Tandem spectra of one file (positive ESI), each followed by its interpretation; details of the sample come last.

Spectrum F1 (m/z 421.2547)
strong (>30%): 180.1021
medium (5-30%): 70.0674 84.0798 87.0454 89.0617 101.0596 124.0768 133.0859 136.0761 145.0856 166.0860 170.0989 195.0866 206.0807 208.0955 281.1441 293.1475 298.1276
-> By mass alone: 136.0761 C8H10NO+, 133.0859 C6H13O3+, 101.0596 C5H9O2+. Possible markers: 133.0859 (polyethylene glycol unit). RT = 3.7 min

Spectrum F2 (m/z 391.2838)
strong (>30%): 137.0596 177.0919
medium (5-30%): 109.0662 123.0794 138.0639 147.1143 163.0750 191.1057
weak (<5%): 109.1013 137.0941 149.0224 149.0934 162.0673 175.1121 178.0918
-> Composition C24H39O4+; not identified further. This scan alone may not settle the call. RT = 7.3 min

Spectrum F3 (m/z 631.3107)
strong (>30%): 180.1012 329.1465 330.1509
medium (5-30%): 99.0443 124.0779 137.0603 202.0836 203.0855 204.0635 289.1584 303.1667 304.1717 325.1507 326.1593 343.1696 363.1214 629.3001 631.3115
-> Ion C33H44N4NaO7+, likely [M+Na]+ of C33H44N4O7; structure open. This ion alone may not settle the call. RT = 4.6 min

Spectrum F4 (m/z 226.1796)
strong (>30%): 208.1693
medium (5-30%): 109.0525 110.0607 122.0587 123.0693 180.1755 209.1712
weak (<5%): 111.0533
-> Ion C13H24NO2+, likely [M+H]+ of C13H23NO2; structure open. RT = 4.9 min

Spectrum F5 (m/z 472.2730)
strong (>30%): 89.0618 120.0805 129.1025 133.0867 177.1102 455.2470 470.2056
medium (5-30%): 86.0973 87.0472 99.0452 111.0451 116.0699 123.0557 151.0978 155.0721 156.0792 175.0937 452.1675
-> Best ion formula, uncertain: C20H42NO11+. This scan alone may not settle the call. RT = 3.0 min

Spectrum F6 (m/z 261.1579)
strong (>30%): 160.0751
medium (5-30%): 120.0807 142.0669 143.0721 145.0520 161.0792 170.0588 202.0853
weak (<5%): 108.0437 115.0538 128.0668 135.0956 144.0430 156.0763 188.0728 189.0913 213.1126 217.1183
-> Main product ions: 202.0853 C12H12NO2+, 160.0751 C10H10NO+, 120.0807 C8H10N+, 108.0437 C6H6NO+. Tentatively COC(=O)C(Cc1c[nH]c2ccccc12)[N+](C)(C)C (C15H21N2O2, [M]+). RT = 2.9 min.
Candidates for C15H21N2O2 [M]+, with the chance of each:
  0.53 COC(=O)C(Cc1c[nH]c2ccccc12)[N+](C)(C)C
  0.47 not listed

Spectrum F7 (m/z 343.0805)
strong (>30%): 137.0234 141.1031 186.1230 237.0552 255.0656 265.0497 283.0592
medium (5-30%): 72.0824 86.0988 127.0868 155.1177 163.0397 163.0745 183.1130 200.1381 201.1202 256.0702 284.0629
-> Fragment formulas: 283.0592 C16H11O5+, 265.0497 C16H9O4+, 255.0656 C15H11O4+, 137.0234 C7H5O3+. Best ion formula, uncertain: C18H15O7+. RT = 2.5 min

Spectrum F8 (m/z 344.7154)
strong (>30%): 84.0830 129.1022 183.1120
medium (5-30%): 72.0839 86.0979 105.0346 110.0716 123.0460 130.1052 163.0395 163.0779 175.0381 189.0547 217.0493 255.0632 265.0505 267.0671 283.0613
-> By mass alone: 129.1022 C6H13N2O+. RT = 2.8 min

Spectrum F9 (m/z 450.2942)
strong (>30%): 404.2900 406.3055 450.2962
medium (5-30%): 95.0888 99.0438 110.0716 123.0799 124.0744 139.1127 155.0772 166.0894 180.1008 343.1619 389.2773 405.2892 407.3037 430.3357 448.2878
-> Formula candidates: C24H40N3O5+, score 0.33. Precursor loses CO2 to 406.3055, CH2O2 to 404.2900. RT = 4.6 min

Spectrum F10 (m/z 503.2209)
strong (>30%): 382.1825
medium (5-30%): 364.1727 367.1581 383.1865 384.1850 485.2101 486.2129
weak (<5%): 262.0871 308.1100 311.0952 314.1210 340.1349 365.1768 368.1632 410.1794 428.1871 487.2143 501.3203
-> Formula candidates: C26H35N2O6S+, score 0.22. Precursor loses H2O to 485.2101. RT = 6.3 min

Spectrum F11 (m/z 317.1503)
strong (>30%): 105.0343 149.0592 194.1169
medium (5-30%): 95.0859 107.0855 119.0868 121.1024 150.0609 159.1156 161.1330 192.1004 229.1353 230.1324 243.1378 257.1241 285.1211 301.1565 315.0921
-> Best ion formula, uncertain: C17H21N2O4+. This scan alone may not settle the call. RT = 4.5 min

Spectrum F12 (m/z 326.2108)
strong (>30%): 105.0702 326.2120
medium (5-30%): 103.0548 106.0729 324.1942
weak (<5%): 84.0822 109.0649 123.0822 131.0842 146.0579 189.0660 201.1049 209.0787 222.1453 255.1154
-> Assigned ions: 105.0702 C8H9+, 103.0548 C8H7+. Best ion formula, uncertain: C21H28NO2+. RT = 4.1 min

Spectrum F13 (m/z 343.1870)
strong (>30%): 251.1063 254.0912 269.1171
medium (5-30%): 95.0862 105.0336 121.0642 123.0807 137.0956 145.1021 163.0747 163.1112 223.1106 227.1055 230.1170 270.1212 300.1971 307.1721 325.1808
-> Best ion formula, uncertain: C14H32O7P+. This spectrum alone may not be enough to confirm it. RT = 5.0 min

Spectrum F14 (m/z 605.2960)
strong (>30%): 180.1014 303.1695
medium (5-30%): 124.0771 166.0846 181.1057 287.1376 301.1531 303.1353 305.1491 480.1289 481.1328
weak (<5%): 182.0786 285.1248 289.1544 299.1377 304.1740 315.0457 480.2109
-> Ion C33H41N4O7+, likely [M+H]+ of C33H40N4O7; structure open. Class: Tetrapyrroles and derivatives. RT = 4.6 min

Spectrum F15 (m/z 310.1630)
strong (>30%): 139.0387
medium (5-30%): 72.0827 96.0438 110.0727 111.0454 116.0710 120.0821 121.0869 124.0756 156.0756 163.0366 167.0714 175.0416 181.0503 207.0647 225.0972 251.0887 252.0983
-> Likely Sinapine, COc1cc(C=CC(=O)OCC[N+](C)(C)C)cc(OC)c1O (C16H24NO5, [M]+). This scan alone may not settle the call. RT = 2.8 min.
Candidates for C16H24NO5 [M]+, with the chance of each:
  0.76 Sinapine, COc1cc(C=CC(=O)OCC[N+](C)(C)C)cc(OC)c1O
  0.24 not listed

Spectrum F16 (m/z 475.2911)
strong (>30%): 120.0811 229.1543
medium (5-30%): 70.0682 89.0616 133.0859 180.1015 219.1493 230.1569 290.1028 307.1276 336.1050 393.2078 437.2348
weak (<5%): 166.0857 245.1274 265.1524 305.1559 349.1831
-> Assigned ions: 229.1543 C11H21N2O3+, 120.0811 C8H10N+. Best ion formula, uncertain: C25H39N4O5+. RT = 3.7 min.
Candidates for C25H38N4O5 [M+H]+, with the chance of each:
  0.05 CCC(C)C(NC(=O)C1CCCN1C(=O)C(Cc1ccccc1)NC(=O)C(N)C(C)C)C(=O)O (in silico)
  0.05 CCC(C)C(NC(=O)C1CCCN1C(=O)C(N)Cc1ccccc1)C(=O)NC(C(=O)O)C(C)C
  0.04 CC(C)CC(NC(=O)C1CCCN1C(=O)C(NC(=O)C(N)Cc1ccccc1)C(C)C)C(=O)O (in silico)
  0.03 CCC(C)C(NC(=O)C1CCCN1C(=O)C(NC(=O)C(N)Cc1ccccc1)C(C)C)C(=O)O (in silico)
  0.83 not listed

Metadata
Species: Homo sapiens
Mass spectrometer: maXis
Preparation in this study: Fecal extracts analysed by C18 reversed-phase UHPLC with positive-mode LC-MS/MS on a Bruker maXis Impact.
Material: feces
Method: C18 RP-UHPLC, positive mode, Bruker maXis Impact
Time: baseline
Treatment: baseline before ketone supplementation
Title: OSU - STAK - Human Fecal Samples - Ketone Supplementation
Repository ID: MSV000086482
